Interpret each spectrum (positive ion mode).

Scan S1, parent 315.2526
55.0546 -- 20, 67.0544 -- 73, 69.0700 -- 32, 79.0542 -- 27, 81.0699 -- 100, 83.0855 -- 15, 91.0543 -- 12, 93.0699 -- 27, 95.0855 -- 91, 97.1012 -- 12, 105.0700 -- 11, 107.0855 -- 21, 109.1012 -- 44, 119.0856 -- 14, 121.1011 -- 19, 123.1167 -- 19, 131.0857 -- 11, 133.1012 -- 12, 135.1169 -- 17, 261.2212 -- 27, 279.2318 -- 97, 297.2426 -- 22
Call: Tentatively the lipid FA 18:1;O2 (C18H34O4, [M+H]+). RT 167 s.
Fragment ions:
297.2426: C18H33O3+ (loss of H2O)
279.2318: C18H31O2+ (loss of 2 H2O)
261.2212: C18H29O+ (loss of 3 H2O)
135.1169: C10H15+
133.1012: C10H13+
131.0857: C10H11+
123.1167: C9H15+
121.1011: C9H13+
119.0856: C9H11+
109.1012: C8H13+
107.0855: C8H11+
105.0700: C8H9+
97.1012: C7H13+
95.0855: C7H11+
93.0699: C7H9+
91.0543: C7H7+
83.0855: C6H11+
81.0699: C6H9+
79.0542: C6H7+
69.0700: C5H9+
67.0544: C5H7+
55.0546: C4H7+

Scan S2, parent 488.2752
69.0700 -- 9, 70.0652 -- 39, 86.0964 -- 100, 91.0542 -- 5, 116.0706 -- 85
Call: Tentative composition C26H38N3O6+. Likely class: Carboxylic acids and derivatives. RT 167 s.
Fragment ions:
116.0706: C5H10NO2+
91.0542: C7H7+
86.0964: C5H12N+
70.0652: C4H8N+
69.0700: C5H9+

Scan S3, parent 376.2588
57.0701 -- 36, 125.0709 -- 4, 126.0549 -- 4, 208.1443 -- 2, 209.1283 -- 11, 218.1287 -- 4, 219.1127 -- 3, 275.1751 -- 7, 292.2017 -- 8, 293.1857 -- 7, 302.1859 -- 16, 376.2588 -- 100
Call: Likely CC(C)(C)C(=O)Nc1cc(NC(=O)C(C)(C)C)cc(NC(=O)C(C)(C)C)c1 (C21H33N3O3, [M+H]+). Likely class: Benzene and substituted derivatives. RT 168 s.
Candidates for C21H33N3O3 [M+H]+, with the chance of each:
CC(C)(C)C(=O)Nc1cc(NC(=O)C(C)(C)C)cc(NC(=O)C(C)(C)C)c1 (75%)
none of these (25%)
Fragment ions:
376.2588: C21H34N3O3+ (precursor)
302.1859: C17H24N3O2+ (loss of C4H10O)
293.1857: C16H25N2O3+ (loss of C5H9N)
292.2017: C16H26N3O2+ from *Nc1cc(NC(=O)C(C)(C)C)cc(NC(=O)C(C)(C)C)c1
275.1751: C16H23N2O2+ from *c1cc(NC(=O)C(C)(C)C)cc(NC(=O)C(C)(C)C)c1
219.1127: C12H15N2O2+
218.1287: C12H16N3O+
209.1283: C11H17N2O2+
208.1443: C11H18N3O+
126.0549: C6H8NO2+
125.0709: C6H9N2O+
57.0701: C4H9+ from *C(C)(C)C

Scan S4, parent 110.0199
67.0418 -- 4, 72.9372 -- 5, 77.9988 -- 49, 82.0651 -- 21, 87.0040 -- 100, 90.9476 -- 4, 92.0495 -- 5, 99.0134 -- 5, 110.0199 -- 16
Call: Unknown. RT 171 s.

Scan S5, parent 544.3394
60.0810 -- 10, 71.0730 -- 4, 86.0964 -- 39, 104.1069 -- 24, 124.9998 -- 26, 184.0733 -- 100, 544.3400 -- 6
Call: Tentative composition C26H52NNaO7P+. Likely class: Glycerophospholipids. This ion alone may not settle the call. RT 173 s.
Fragment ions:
544.3400: C26H52NNaO7P+ (precursor)
104.1069: C5H14NO+
86.0964: C5H12N+
60.0810: C3H10N+

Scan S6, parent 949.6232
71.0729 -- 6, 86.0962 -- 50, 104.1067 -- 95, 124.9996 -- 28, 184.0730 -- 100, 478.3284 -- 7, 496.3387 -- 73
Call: Small ions: 104.1067 C5H14NO+, 86.0962 C5H12N+. Possible markers: 104.1067 (choline). RT 176 s.

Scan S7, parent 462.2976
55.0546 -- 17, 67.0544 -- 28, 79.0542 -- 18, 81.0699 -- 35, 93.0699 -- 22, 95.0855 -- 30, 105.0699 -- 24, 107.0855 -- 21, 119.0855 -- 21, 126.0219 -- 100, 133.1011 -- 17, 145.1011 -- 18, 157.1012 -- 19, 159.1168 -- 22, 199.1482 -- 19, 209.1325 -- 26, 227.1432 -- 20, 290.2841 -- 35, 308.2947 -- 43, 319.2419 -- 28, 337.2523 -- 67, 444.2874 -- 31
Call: Ion formula C23H45NO6P+; adduct and structure open. This ion alone may not settle the call. RT 176 s.
Fragment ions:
444.2874: C23H43NO5P+ (loss of H2O)
308.2947: C20H38NO+
290.2841: C20H36N+
227.1432: C16H19O+
209.1325: C16H17+
199.1482: C15H19+
159.1168: C12H15+
157.1012: C12H13+
145.1011: C11H13+
133.1011: C10H13+
119.0855: C9H11+
107.0855: C8H11+
105.0699: C8H9+
95.0855: C7H11+
93.0699: C7H9+
81.0699: C6H9+
79.0542: C6H7+
67.0544: C5H7+
55.0546: C4H7+

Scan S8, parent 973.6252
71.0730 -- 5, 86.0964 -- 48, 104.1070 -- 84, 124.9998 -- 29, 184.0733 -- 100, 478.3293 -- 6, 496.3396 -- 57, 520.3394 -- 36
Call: Small ions: 104.1070 C5H14NO+, 86.0964 C5H12N+. Possible markers: 104.1070 (choline). RT 176 s.

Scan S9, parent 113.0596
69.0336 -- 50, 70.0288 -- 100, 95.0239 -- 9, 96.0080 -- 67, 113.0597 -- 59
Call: Ion formula C6H9O2+; adduct and structure open. RT 177 s.

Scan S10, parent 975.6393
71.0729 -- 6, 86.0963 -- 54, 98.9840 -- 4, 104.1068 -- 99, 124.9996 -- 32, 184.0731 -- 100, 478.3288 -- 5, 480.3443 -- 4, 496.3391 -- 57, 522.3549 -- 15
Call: Small ions: 104.1068 C5H14NO+, 86.0963 C5H12N+. Possible markers: 104.1068 (choline). RT 178 s.

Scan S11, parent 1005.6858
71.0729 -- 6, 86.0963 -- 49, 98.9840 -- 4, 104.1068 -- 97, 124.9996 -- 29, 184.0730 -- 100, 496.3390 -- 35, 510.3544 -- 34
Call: Small ions: 104.1068 C5H14NO+, 86.0963 C5H12N+. Possible markers: 104.1068 (choline). RT 180 s.

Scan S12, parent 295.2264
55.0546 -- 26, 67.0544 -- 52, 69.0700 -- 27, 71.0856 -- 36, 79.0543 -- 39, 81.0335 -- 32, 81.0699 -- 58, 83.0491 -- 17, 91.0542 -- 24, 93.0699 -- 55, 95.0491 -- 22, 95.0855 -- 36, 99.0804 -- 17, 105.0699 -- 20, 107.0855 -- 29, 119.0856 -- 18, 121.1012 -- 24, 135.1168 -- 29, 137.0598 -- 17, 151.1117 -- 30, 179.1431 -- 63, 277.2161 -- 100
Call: Tentatively the lipid FA 18:3;O (C18H30O3, [M+H]+). RT 180 s.
Fragment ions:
277.2161: C18H29O2+ (loss of H2O)
179.1431: C12H19O+
151.1117: C10H15O+
137.0598: C8H9O2+
135.1168: C10H15+
121.1012: C9H13+
119.0856: C9H11+
107.0855: C8H11+
105.0699: C8H9+
99.0804: C6H11O+
95.0855: C7H11+
95.0491: C6H7O+
93.0699: C7H9+
91.0542: C7H7+
83.0491: C5H7O+
81.0699: C6H9+
81.0335: C5H5O+
79.0543: C6H7+
71.0856: C5H11+
69.0700: C5H9+
67.0544: C5H7+
55.0546: C4H7+

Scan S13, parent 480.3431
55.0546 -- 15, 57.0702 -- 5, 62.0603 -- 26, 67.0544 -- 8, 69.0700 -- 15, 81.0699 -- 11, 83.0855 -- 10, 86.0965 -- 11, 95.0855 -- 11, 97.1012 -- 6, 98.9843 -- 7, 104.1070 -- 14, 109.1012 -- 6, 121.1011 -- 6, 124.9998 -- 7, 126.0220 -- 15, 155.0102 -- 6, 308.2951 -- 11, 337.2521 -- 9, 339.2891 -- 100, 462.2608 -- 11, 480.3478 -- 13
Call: Probably LPC O-16:1, C24H50NO6P, as [M+H]+. RT 182 s.
Fragment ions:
480.3478: C24H51NO6P+ (precursor)
339.2891: C21H39O3+
308.2951: C20H38NO+
155.0102: C3H8O5P+
124.9998: C2H6O4P+
121.1011: C9H13+
109.1012: C8H13+
104.1070: C5H14NO+
98.9843: H4O4P+
97.1012: C7H13+
95.0855: C7H11+
86.0965: C5H12N+
83.0855: C6H11+
81.0699: C6H9+
69.0700: C5H9+
67.0544: C5H7+
62.0603: C2H8NO+
57.0702: C4H9+
55.0546: C4H7+

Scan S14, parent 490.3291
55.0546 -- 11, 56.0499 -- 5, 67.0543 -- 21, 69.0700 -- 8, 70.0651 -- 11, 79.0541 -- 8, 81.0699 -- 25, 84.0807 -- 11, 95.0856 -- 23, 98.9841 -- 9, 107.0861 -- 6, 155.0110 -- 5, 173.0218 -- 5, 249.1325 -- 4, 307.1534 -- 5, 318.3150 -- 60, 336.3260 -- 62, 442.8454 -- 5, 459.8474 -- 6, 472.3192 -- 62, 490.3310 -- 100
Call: Probably CAR 20:2, C27H49NO4, as [M+K]+. This ion alone may not settle the call. RT 183 s.
Fragment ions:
490.3310: C27H49KNO4+ (precursor)
472.3192: C27H47KNO3+ (loss of H2O)
336.3260: C22H42NO+
318.3150: C22H40N+
173.0218: C5H10KO4+
155.0110: C5H8KO3+
107.0861: C8H11+
98.9841: C2H4KO2+
95.0856: C7H11+
84.0807: C5H10N+
81.0699: C6H9+
79.0541: C6H7+
70.0651: C4H8N+
69.0700: C5H9+
67.0543: C5H7+
56.0499: C3H6N+
55.0546: C4H7+

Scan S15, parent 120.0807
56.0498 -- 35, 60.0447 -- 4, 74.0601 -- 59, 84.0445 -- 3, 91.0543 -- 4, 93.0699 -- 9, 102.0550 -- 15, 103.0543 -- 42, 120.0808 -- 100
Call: Ion formula C8H10N+; adduct and structure open. May be an in-source fragment. RT 185 s.
Fragment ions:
120.0808: C8H10N+ (precursor)
103.0543: C8H7+ (loss of NH3)
93.0699: C7H9+ (loss of HCN)
91.0543: C7H7+ (loss of CH3N)
56.0498: C3H6N+ (loss of C5H4)

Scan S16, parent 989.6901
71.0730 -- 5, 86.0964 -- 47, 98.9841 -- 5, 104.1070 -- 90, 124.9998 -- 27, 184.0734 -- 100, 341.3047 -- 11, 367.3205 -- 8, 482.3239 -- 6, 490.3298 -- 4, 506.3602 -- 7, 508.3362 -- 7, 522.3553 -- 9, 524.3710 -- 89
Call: Small ions: 104.1070 C5H14NO+, 86.0964 C5H12N+. Possible markers: 104.1070 (choline). RT 186 s.

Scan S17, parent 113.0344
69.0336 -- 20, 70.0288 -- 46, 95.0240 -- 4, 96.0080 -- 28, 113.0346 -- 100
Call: Tentatively Uracil, O=c1cc[nH]c(=O)[nH]1 or a related isomer (C4H4N2O2, [M+H]+). Likely class: Diazines. RT 187 s.
Candidates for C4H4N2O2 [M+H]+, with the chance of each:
Uracil, O=c1cc[nH]c(=O)[nH]1 (40%)
none of these (60%)
Fragment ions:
113.0346: C4H5N2O2+ (precursor)
96.0080: C4H2NO2+ (loss of NH3)
95.0240: C4H3N2O+ (loss of H2O)
70.0288: C3H4NO+ (loss of HNCO)

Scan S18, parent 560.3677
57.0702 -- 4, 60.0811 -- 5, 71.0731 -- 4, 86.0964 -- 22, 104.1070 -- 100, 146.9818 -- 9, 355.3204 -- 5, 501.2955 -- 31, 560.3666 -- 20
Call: Tentatively the lipid LPC 19:0 (C27H56NO7P, [M+Na]+). RT 188 s.
Fragment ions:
560.3666: C27H56NNaO7P+ (precursor)
501.2955: C24H47NaO7P+ (loss of C3H9N)
355.3204: C22H43O3+
146.9818: C2H5NaO4P+
104.1070: C5H14NO+
86.0964: C5H12N+
60.0811: C3H10N+
57.0702: C4H9+

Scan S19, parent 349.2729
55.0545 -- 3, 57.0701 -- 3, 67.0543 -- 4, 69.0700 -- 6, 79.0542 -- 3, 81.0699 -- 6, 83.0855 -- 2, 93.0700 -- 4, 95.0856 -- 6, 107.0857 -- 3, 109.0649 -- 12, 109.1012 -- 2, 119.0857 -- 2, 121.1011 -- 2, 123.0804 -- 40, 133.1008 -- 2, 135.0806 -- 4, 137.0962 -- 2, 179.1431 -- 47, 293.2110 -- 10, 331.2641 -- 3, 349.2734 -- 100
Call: Tentatively 12,15-Epoxy-13,14-dimethyleicosa-10,12,14-trienoic acid, CCCCCc1oc(C=CCCCCCCCCC(=O)O)c(C)c1C or a related isomer (C22H36O3, [M+H]+). Likely class: Fatty Acyls. RT 188 s.
Candidates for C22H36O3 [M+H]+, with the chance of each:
12,15-Epoxy-13,14-dimethyleicosa-10,12,14-trienoic acid, CCCCCc1oc(C=CCCCCCCCCC(=O)O)c(C)c1C (55%)
none of these (45%)
Fragment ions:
349.2734: C22H37O3+ (precursor)
331.2641: C22H35O2+ (loss of H2O)
293.2110: C18H29O3+ (loss of C4H8)
179.1431: C12H19O+
137.0962: C9H13O+
135.0806: C9H11O+
133.1008: C10H13+
123.0804: C8H11O+
121.1011: C9H13+
119.0857: C9H11+
109.1012: C8H13+
109.0649: C7H9O+
107.0857: C8H11+
95.0856: C7H11+
93.0700: C7H9+
83.0855: C6H11+
81.0699: C6H9+
79.0542: C6H7+
69.0700: C5H9+
67.0543: C5H7+
57.0701: C4H9+
55.0545: C4H7+

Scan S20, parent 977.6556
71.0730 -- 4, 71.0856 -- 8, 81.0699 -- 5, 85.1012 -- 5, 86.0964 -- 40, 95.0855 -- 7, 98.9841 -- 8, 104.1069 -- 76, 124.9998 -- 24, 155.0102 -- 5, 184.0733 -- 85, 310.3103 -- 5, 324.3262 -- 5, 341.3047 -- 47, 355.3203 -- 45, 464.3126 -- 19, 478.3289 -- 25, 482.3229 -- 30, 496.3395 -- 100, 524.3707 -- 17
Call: Small ions: 104.1069 C5H14NO+, 95.0855 C7H11+, 86.0964 C5H12N+, 85.1012 C6H13+, 81.0699 C6H9+, 71.0856 C5H11+. Possible markers: 104.1069 (choline). RT 188 s.

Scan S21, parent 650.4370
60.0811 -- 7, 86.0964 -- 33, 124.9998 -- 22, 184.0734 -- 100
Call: Probably PC 25:1;O, C33H65NO9P, as [M]+. RT 188 s.
Fragment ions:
184.0734: C5H15NO4P+
124.9998: C2H6O4P+
86.0964: C5H12N+
60.0811: C3H10N+

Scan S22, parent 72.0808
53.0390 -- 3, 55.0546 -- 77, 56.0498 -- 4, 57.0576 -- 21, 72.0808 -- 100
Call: Ion formula C4H10N+; adduct and structure open. May be an in-source fragment. RT 189 s.
Fragment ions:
72.0808: C4H10N+ (precursor)
56.0498: C3H6N+ (loss of CH4)
55.0546: C4H7+ (loss of NH3)

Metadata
Organism: Mus musculus
Instrument: Q Exactive
Study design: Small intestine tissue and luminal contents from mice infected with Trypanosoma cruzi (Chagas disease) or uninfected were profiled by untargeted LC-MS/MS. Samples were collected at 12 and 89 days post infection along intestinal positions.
Sample: distance from anus: 35 cm; health: healthy; treatment: uninfected control; material: small intestine tissue; time: 89 days post infection; setting: jejunum; method: C8 reverse phase, positive mode, Q Exactive ddMS2
Title: Mice GIMap Small-Intestine Positive
Accession: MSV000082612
